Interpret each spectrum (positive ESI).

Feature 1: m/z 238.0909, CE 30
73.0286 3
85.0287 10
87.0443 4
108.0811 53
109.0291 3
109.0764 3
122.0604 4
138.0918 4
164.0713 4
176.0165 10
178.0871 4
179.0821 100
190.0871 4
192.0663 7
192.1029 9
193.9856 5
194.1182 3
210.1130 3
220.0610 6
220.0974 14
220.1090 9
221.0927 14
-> Tentative composition C11H13N2O4+. What was isolated is the M+1 isotope of that ion.

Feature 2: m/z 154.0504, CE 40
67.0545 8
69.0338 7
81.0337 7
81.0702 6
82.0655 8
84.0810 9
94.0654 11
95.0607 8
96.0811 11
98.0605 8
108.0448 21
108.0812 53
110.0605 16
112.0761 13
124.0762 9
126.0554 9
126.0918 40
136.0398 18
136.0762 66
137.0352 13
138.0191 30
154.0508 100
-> C7H8NO3+; most likely C7H7NO3 as [M+H]+. No structure assigned.

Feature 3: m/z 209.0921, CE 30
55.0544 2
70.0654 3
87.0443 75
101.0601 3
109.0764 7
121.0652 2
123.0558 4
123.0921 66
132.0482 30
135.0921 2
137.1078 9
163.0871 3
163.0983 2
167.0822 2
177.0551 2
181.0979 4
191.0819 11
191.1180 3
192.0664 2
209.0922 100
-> C10H13N2O3+; most likely C10H12N2O3 as [M+H]+. No structure assigned.

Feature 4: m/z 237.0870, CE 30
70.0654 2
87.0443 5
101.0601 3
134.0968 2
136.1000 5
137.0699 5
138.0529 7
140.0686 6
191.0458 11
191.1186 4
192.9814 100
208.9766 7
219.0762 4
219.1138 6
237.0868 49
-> Tentative composition C11H13N2O4+. This scan alone may not settle the call.

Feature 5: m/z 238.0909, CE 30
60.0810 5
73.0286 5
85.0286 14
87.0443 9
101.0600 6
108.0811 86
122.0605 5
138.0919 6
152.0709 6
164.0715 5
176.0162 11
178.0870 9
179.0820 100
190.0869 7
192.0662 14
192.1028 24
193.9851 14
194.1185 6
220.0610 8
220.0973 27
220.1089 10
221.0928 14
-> Tentative composition C11H13N2O4+. What was isolated is the M+1 isotope of that ion.

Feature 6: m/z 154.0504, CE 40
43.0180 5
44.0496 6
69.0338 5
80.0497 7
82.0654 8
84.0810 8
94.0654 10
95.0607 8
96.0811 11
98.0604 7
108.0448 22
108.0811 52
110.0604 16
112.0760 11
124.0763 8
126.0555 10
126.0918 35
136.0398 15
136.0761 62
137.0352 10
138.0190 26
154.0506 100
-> C7H8NO3+; most likely C7H7NO3 as [M+H]+. No structure assigned.

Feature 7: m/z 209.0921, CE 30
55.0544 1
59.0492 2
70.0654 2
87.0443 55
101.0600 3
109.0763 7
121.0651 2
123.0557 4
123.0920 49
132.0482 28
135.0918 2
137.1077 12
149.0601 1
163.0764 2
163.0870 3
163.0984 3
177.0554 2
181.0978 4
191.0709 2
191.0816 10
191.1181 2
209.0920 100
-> C10H13N2O3+; most likely C10H12N2O3 as [M+H]+. No structure assigned.

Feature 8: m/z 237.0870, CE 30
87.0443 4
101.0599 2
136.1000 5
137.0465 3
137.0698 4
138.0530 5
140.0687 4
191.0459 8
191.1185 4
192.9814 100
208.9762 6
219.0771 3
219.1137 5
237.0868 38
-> Tentative composition C11H13N2O4+. This scan alone may not settle the call.

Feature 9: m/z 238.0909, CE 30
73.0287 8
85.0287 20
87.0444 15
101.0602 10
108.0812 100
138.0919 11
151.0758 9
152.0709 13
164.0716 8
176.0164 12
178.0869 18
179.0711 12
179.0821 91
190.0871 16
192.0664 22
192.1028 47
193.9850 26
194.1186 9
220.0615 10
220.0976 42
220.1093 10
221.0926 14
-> Tentative composition C11H13N2O4+. What was isolated is the M+1 isotope of that ion.

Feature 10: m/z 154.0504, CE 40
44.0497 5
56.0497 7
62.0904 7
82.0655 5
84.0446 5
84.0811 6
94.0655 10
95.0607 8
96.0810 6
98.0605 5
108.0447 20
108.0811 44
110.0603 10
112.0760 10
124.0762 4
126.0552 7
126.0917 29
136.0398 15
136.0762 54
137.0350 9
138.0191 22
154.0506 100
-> C7H8NO3+; most likely C7H7NO3 as [M+H]+. No structure assigned.

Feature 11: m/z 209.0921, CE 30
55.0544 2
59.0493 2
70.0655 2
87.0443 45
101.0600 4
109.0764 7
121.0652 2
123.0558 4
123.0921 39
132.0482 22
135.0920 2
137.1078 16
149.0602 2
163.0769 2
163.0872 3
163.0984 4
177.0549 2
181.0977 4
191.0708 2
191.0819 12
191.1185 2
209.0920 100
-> C10H13N2O3+; most likely C10H12N2O3 as [M+H]+. No structure assigned.

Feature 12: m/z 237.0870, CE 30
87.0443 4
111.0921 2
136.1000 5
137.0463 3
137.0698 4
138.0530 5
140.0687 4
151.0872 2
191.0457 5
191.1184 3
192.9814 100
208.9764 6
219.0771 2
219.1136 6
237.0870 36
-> Tentative composition C11H13N2O4+. This scan alone may not settle the call.

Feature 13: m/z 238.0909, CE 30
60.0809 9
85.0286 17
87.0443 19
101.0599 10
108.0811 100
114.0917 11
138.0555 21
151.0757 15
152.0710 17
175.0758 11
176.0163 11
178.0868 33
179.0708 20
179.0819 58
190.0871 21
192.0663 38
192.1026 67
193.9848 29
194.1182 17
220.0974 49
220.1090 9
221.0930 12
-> Tentative composition C11H13N2O4+. What was isolated is the M+1 isotope of that ion.

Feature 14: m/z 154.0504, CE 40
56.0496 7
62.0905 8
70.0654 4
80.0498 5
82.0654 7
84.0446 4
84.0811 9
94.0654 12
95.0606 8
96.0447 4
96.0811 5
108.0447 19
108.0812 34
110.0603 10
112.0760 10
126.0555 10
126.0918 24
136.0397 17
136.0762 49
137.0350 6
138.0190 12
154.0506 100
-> C7H8NO3+; most likely C7H7NO3 as [M+H]+. No structure assigned.

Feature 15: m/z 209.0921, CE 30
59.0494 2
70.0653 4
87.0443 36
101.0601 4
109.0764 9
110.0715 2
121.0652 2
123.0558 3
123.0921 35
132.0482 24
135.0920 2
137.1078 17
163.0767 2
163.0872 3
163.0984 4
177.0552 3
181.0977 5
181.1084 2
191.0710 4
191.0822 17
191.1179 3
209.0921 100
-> C10H13N2O3+; most likely C10H12N2O3 as [M+H]+. No structure assigned.

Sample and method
MS platform: Thermo Orbitrap Exploris 480
Sample: clinical group: ME/CFS patient; material: feces; extract: 50% methanol, C18 solid phase extraction; sample source: Fecal sample; condition: MECFS; chromatography: Reversed phase; CORTECS UPLC T3 (50 x 2.1mm, 1.6um)
Dataset: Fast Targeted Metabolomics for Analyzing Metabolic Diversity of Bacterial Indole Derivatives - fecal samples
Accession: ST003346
